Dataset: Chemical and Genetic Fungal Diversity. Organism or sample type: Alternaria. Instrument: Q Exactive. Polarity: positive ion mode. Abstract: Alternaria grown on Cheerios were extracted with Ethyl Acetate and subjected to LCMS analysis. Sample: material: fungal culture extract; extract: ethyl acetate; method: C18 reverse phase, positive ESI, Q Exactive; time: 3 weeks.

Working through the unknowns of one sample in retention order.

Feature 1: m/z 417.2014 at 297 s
>30%: 182.0444 [C8H8NO4+], 199.0710 [C8H11N2O4+], 289.1423 [C17H21O4+], 417.2006 [C22H29N2O6+ (precursor)]
5-30%: 84.0442 [C4H6NO+], 101.0708 [C4H9N2O+], 130.0496 [C5H8NO3+], 149.1321 [C11H17+], 157.0604 [C6H9N2O3+], 171.0760 [C7H11N2O3+], 188.0549 [C7H10NO5+], 261.1479 [C16H21O3+], 288.1586 [C17H22NO3+], 400.1704
Annotation?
Best ion formula, uncertain: C22H29N2O6+. Estimated probability 0.83.

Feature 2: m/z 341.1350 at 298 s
>30%: 341.1351 [C18H22NaO5+ (precursor)]
5-30%: 147.1166 [C11H15+], 278.0496, 281.1143 [C16H18NaO3+ (C2H4O2 lost)]
<5%: 81.0697 [C6H9+], 95.0853 [C7H11+], 109.1011 [C8H13+], 115.0387 [C5H7O3+], 116.0704, 173.0958 [C12H13O+], 175.1114 [C12H15O+], 182.1176, 301.0747, 319.0764
What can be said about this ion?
Likely formula C18H22O5 ([M+Na]+, ion C18H22NaO5+). Estimated probability 0.85.
Chance of each structure for C18H22O5 [M+Na]+: Zearalenone, CC1CCCC(=O)CCCC=Cc2cc(O)cc(O)c2C(=O)O1, p=13% | none of these, p=87%

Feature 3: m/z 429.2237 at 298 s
>30%: 247.1663 [C14H24NaO2+], 429.2235 [C23H34NaO6+ (precursor)]
5-30%: 70.0651, 205.0467 [C9H10NaO4+], 248.1698, 271.1664 [C16H24NaO2+], 411.2133 [C23H32NaO5+ (H2O lost)]
<5%: 72.0807, 289.1768 [C16H26NaO3+], 341.2082, 411.2870
Identity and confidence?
Likely formula C23H34O6 ([M+Na]+, ion C23H34NaO6+). Estimated probability 0.87.

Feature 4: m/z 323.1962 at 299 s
>30%: 156.1016 [C8H14NO2+], 287.1747 [C17H23N2O2+ (2 H2O lost)], 323.1956 [C17H27N2O4+ (precursor)]
5-30%: 138.0911 [C8H12NO+], 150.0910 [C9H12NO+], 168.1015 [C9H14NO2+], 305.1852 [C17H25N2O3+ (H2O lost)]
<5%: 97.0282 [C5H5O2+], 147.1164, 157.1050, 288.1784, 306.1887
What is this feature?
Best ion formula, uncertain: C17H27N2O4+. Estimated probability 0.82.

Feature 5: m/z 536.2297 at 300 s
>30%: 161.1321 [C12H17+], 178.0318 [C9H8NOS+], 190.0859 [C11H12NO2+], 222.0580 [C11H12NO2S+], 268.0633 [C12H14NO4S+], 308.2001 [C21H26NO+], 310.0737 [C14H16NO5S+], 350.2104 [C23H28NO2+], 472.2137 [C26H34NO5S+ (CH2O2 + H2O lost)], 536.2274 [C27H38NO8S+ (precursor)]
5-30%: 105.0697 [C8H9+], 147.1166 [C11H15+], 164.0702 [C9H10NO2+], 378.2051 [C24H28NO3+]
Annotation?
Best ion formula, uncertain: C27H38NO8S+. Estimated probability 0.77.

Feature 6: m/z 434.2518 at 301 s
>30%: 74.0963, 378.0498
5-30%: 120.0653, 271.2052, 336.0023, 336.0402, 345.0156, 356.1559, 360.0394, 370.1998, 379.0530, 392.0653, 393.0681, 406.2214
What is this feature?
Best ion formula, uncertain: C24H36NO6+. A better scan would help confirm this.

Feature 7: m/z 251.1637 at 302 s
>30%: 85.0283 [C4H5O2+], 149.1322 [C11H17+]
5-30%: 79.0542 [C6H7+], 81.0698 [C6H9+], 107.0854 [C8H11+], 133.1009, 147.1165 [C11H15+], 150.0255, 197.0642, 205.0992, 220.0804, 223.1114, 233.0798, 233.1531 [C15H21O2+ (H2O lost)]
What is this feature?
Likely formula C15H22O3 ([M+H]+, ion C15H23O3+). Estimated probability 0.82.

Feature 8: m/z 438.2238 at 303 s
>30%: 438.2239 [C24H33NNaO5+ (precursor)]
5-30%: 147.1165 [C11H15+], 303.1581 [C18H23O4+], 394.1978 [C22H29NNaO4+ (C2H4O lost)]
<5%: 81.0697 [C6H9+], 105.0696 [C8H9+], 107.0855, 109.1009, 123.0524, 210.0369 [C7H9NNaO5+], 230.0806 [C13H12NO3+], 291.1703, 304.1613, 395.2010
Annotation?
Likely formula C24H33NO5 ([M+Na]+, ion C24H33NNaO5+). A better scan would help confirm this. Estimated probability 0.87.

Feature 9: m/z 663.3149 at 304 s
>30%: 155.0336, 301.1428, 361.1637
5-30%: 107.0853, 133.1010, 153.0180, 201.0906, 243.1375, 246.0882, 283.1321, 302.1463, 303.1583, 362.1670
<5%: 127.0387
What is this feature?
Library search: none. Candidate ion formulas, none certain: C38H47O10+ (93% of fragment height). The first would be C38H46O10 as [M+H]+. Assuming C38H47O10+: main product ions: 361.1637 C20H25O6+, 303.1583 C18H23O4+, 301.1428 C18H21O4+, 283.1321 C18H19O3+, 243.1375 C16H19O2+, 201.0906 C13H13O2+, 155.0336 C7H7O4+, 153.0180 C7H5O4+, 127.0387 C6H7O3+, 107.0853 C8H11+.

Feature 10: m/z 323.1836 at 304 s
>30%: 97.0283 [C5H5O2+], 115.0388 [C5H7O3+], 147.1165 [C11H15+], 149.1322 [C11H17+], 156.1017, 175.1114 [C12H15O+]
5-30%: 81.0697 [C6H9+], 105.0697 [C8H9+], 148.1199, 153.0543 [C8H9O3+], 165.1271 [C11H17O+], 245.1532 [C16H21O2+ (C2H6O3 lost)], 287.1751, 305.1853
Annotation?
Best ion formula, uncertain: C18H27O5+. A better scan would help confirm this. Estimated probability 0.56.

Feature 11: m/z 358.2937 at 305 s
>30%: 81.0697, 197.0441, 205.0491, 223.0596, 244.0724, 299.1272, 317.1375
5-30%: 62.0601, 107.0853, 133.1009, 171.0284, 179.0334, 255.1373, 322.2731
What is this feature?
Composition C20H40NO4+; not identified further. A better scan would help confirm this. Some main peaks are unassigned, so the spectrum may be mixed.

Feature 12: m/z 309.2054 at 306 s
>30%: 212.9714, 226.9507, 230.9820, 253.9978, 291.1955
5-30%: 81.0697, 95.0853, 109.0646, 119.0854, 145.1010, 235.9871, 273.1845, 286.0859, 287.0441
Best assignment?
Best ion formula, uncertain: C18H29O4+. Some main peaks are unassigned, so the spectrum may be mixed.

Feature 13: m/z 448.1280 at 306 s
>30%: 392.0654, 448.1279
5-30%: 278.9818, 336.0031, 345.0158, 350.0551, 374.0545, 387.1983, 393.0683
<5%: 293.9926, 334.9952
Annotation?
Likely metal adduct ion. Estimated probability 0.50.

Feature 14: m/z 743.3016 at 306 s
>30%: 323.1246 [C18H20NaO4+], 383.1454 [C20H24NaO6+]
5-30%: 384.1489
<5%: 324.1280
What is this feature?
Best ion formula, uncertain: C40H48NaO12+. Estimated probability 0.79.

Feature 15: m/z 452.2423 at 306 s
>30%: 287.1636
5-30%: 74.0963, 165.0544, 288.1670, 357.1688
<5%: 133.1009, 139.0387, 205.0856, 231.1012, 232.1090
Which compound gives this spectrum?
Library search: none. Candidate ion formulas, none certain: C27H34NO5+ (90% of fragment height). Assuming C27H34NO5+: fragment formulas: 357.1688 C21H25O5+, 287.1636 C18H23O3+, 231.1012 C14H15O3+, 165.0544 C9H9O3+, 139.0387 C7H7O3+, 74.0963 C4H12N+.

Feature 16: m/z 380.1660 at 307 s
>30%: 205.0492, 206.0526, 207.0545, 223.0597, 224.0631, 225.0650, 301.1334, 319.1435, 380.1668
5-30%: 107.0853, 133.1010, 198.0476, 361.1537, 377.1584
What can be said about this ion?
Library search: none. No formula scored well. Small ions: 107.0853 C8H11+.

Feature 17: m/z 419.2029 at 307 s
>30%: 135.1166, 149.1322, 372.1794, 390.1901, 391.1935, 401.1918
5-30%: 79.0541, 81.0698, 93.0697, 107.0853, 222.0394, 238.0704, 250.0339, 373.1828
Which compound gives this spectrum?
Composition C21H32NaO7+; not identified further. A better scan would help confirm this.

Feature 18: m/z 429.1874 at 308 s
>30%: 289.1768 [C16H26NaO3+], 323.1609 [C19H24NaO3+], 379.1506, 397.1611 [C21H26NaO6+ (CH4O lost)]
5-30%: 231.1740 [C16H23O+], 271.1663 [C16H24NaO2+], 324.1637, 380.1541, 398.1644, 411.2879
<5%: 163.0363, 290.1801, 315.2310, 412.2889
What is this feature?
Likely formula C22H30O7 ([M+Na]+, ion C22H30NaO7+). Estimated probability 0.90.

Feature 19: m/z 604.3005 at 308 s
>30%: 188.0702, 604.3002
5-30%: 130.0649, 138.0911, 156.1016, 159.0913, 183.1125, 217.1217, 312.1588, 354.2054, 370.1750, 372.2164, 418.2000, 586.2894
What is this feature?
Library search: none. Candidate ion formulas, none certain: C34H42N3O7+ (100% of fragment height). The first would be C34H41N3O7 as [M+H]+. Assuming C34H42N3O7+: fragments: 586.2894 C34H40N3O6+, 418.2000 C26H28NO4+, 372.2164 C22H30NO4+, 370.1750 C20H24N3O4+, 354.2054 C22H28NO3+, 312.1588 C19H22NO3+, 217.1217 C14H17O2+, 188.0702 C11H10NO2+, 183.1125 C9H15N2O2+, 159.0913 C10H11N2+, 156.1016 C8H14NO2+, 138.0911 C8H12NO+, 130.0649 C9H8N+. Mass differences fit H2O to 586.2894.

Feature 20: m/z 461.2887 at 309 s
>30%: 85.0646 [C5H9O+], 113.0594 [C6H9O2+], 283.1687 [C19H23O2+], 385.2364 [C24H33O4+ (C3H8O2 lost)], 407.2566 [C27H35O3+ (3 H2O lost)], 425.2669 [C27H37O4+ (2 H2O lost)], 443.2768, 461.2885 [C27H41O6+ (precursor)]
5-30%: 67.0542 [C5H7+], 71.0491 [C4H7O+], 95.0489 [C6H7O+], 313.2154 [C21H29O2+], 367.2257 [C24H31O3+ (C3H10O3 lost)], 444.2806
What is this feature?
Likely formula C27H40O6 ([M+H]+, ion C27H41O6+). Estimated probability 0.74.

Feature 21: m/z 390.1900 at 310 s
>30%: 390.1902 [C21H28NO6+ (precursor)]
5-30%: 81.0698 [C6H9+], 107.0853 [C8H11+], 109.1010 [C8H13+], 119.0854 [C9H11+], 133.1010, 149.0231 [C8H5O3+], 149.1322 [C11H17+], 249.1846 [C16H25O2+], 330.1696 [C19H24NO4+ (C2H4O2 lost)], 362.1944 [C20H28NO5+ (CO lost)], 362.2324, 371.1820, 372.1809 [C21H26NO5+ (H2O lost)]
What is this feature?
Likely formula C21H27NO6 ([M+H]+, ion C21H28NO6+). A better scan would help confirm this. Estimated probability 0.75.
Chance of each structure for C21H27NO6 [M+H]+: COC(=O)C(CO)Nc1cc(C2C(C)C=CC3CCCCC32)oc(=O)c1C=O (in silico), p=15% | CC(O)C(NC1=C(C=C2CCCC3CCCCC23)C(=O)C(=O)C=C1O)C(=O)O, p=10% | none of these, p=75%

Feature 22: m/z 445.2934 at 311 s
>30%: 85.0646 [C5H9O+], 113.0594 [C6H9O2+], 267.1738 [C19H23O+], 297.2205 [C21H29O+], 390.0703, 409.2725 [C27H37O3+ (2 H2O lost)], 427.2826 [C27H39O4+ (H2O lost)], 445.2930 [C27H41O5+ (precursor)]
5-30%: 97.0646 [C6H9O+], 334.0077, 351.2308 [C24H31O2+ (C3H10O3 lost)], 386.1955, 391.2617 [C27H35O2+ (3 H2O lost)], 427.0585
What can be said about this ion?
Likely formula C27H40O5 ([M+H]+, ion C27H41O5+). Estimated probability 0.80.

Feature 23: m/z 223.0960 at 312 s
>30%: 149.0230 [C8H5O3+ (C4H10O lost)], 177.0543 [C10H9O3+ (C2H6O lost)]
5-30%: 177.1269, 181.0856 [C10H13O3+ (C2H2O lost)], 205.0492, 205.0852 [C12H13O3+ (H2O lost)], 205.1216, 223.0957 [C12H15O4+ (precursor)]
<5%: 58.0653, 81.0334, 135.0801, 149.0592 [C9H9O2+ (C3H6O2 lost)], 150.0263, 159.9688
Best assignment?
[M+H]+ of C12H14O4; best candidate, uncertain: Diethyl phthalate, CCOC(=O)c1ccccc1C(=O)OCC. A better scan would help confirm this. Estimated probability 0.61.
Chance of each structure for C12H14O4 [M+H]+: Diethyl phthalate, CCOC(=O)c1ccccc1C(=O)OCC, p=61% | none of these, p=39%

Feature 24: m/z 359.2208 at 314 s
>30%: 135.0438 [C8H7O2+], 205.0492 [C11H9O4+], 223.0596, 341.2101 [C22H29O3+ (H2O lost)]
5-30%: 81.0697 [C6H9+], 97.0646 [C6H9O+], 107.0490 [C7H7O+], 107.0853 [C8H11+], 109.1010 [C8H13+], 133.1010, 151.0387 [C8H7O3+], 197.0442, 203.1063 [C13H15O2+], 317.1378
Which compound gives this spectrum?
Likely formula C22H30O4 ([M+H]+, ion C22H31O4+). Estimated probability 0.83.

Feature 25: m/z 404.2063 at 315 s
>30%: 376.2108 [C21H30NO5+ (CO lost)], 404.2063 [C22H30NO6+ (precursor)]
5-30%: 107.0853 [C8H11+], 135.1166 [C10H15+], 149.1322 [C11H17+], 215.1176, 358.2003 [C21H28NO4+ (CH2O2 lost)], 377.2141, 387.2135
<5%: 81.0697 [C6H9+], 93.0697 [C7H9+], 156.0804 [C11H10N+], 168.0287 [C7H6NO4+], 386.1970
Best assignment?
Likely formula C22H29NO6 ([M+H]+, ion C22H30NO6+). Estimated probability 0.88.

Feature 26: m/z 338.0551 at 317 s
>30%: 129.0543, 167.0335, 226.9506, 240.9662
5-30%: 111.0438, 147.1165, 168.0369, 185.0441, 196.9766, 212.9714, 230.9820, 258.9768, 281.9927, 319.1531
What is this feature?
Likely inorganic or metal-containing ion. A better scan would help confirm this. Estimated probability 0.78.

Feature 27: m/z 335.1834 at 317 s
>30%: 129.0543 [C6H9O3+], 167.0335 [C8H7O4+], 240.9663
5-30%: 111.0438 [C6H7O2+], 135.1165 [C10H15+], 147.1165 [C11H15+], 185.0441 [C8H9O5+], 212.9715, 226.9507, 230.9819, 258.9768, 277.1791 [C17H25O3+ (C2H2O2 lost)], 281.9928, 319.1532 [C18H23O5+ (CH4 lost)]
Identity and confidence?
Best ion formula, uncertain: C19H27O5+. A better scan would help confirm this. Estimated probability 0.78.
Chance of each structure for C19H26O5 [M+H]+: Methyl nortricycloalternarate, COC(=O)CCC(C)C1=CCC2(C)OC3=C(CC12)C(=O)CCC3O, p=13% | none of these, p=87%

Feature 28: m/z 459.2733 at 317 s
>30%: 85.0646 [C5H9O+], 95.0489 [C6H7O+], 113.0594 [C6H9O2+], 281.1529 [C19H21O2+], 311.1996 [C21H27O2+], 383.2205 [C24H31O4+ (C3H8O2 lost)], 423.2496, 441.2612
5-30%: 67.0542 [C5H7+], 110.0963, 126.0911, 189.0905 [C12H13O2+], 365.2098 [C24H29O3+ (C3H10O3 lost)], 405.2407 [C27H33O3+ (3 H2O lost)]
Which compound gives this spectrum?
Likely formula C27H38O6 ([M+H]+, ion C27H39O6+). Estimated probability 0.72.

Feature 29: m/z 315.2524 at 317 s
>30%: 81.0697 [C6H9+], 95.0854 [C7H11+], 109.1010 [C8H13+], 113.0959 [C7H13O+]
5-30%: 67.0542 [C5H7+], 69.0698 [C5H9+], 123.1166 [C9H15+], 133.1010, 135.0436, 173.1322 [C13H17+], 175.1476, 273.0753, 279.2313 [C18H31O2+ (2 H2O lost)], 297.1839
What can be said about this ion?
Likely formula C18H34O4 ([M+H]+, ion C18H35O4+). Estimated probability 0.84.
